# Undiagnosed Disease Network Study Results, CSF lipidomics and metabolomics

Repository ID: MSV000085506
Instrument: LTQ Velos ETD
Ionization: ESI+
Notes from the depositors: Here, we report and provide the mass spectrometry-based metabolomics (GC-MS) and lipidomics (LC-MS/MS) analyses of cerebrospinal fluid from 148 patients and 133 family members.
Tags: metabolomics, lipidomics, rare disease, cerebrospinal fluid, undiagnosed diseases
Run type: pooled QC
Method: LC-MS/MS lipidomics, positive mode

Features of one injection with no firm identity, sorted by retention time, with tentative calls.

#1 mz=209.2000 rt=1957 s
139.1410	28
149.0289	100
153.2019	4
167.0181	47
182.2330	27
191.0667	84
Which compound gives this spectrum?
Reads as siloxane background ion. A better scan would help confirm this.

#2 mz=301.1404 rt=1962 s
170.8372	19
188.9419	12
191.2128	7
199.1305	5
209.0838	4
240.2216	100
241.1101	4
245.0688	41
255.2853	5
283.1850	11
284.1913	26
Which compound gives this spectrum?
Composition C16H22NaO4+; not identified further. Another ion of the same compound would help confirm this.

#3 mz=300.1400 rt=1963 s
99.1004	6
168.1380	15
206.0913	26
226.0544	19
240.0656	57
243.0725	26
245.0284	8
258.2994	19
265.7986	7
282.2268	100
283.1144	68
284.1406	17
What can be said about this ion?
Precursor loses NH3 to 283.1144. Low-mass fragments fit 168.1380 C10H18NO+. Formula: undetermined. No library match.

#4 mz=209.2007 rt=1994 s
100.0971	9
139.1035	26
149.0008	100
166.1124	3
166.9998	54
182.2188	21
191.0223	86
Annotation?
Ion formula probably C13H25N2+. A better scan would help confirm this. Much of the strong signal is not assigned to this ion.

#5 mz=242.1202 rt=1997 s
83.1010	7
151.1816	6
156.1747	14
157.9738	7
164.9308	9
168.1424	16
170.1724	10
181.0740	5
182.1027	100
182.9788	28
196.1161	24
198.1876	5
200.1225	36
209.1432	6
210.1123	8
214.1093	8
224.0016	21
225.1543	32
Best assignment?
Precursor loses CH2O2 to 196.1161. Formula: undetermined. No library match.

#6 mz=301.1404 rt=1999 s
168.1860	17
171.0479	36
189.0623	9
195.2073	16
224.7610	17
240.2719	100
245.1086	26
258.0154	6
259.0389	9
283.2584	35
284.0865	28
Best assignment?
Composition C16H22NaO4+; not identified further. A better scan would help confirm this.

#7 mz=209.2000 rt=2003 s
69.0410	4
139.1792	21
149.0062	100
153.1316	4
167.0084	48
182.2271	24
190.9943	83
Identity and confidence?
Ion formula probably C13H25N2+. A better scan would help confirm this. Much of the strong signal is not assigned to this ion.

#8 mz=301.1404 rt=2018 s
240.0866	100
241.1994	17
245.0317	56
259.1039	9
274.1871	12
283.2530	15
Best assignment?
Composition C16H22NaO4+; not identified further. Another ion of the same compound would help confirm this.

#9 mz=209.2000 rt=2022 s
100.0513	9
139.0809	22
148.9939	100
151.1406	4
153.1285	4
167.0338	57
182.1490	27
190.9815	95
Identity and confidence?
Reads as siloxane background ion. A better scan would help confirm this.

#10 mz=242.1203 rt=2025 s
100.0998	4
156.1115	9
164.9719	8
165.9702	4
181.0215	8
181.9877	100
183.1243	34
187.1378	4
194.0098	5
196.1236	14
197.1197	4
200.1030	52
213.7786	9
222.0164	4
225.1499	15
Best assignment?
Ion formula probably C12H20NO2S+. A better scan would help confirm this. Much of the strong signal is not assigned to this ion.

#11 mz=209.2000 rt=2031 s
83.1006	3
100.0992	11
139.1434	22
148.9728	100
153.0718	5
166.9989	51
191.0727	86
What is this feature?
Reads as siloxane background ion. A better scan would help confirm this.

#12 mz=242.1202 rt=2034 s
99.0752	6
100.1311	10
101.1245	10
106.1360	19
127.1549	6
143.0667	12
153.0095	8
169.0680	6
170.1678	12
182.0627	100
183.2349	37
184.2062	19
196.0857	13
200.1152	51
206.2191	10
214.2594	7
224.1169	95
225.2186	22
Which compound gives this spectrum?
Ion formula probably C12H20NO2S+. Much of the strong signal is not assigned to this ion.
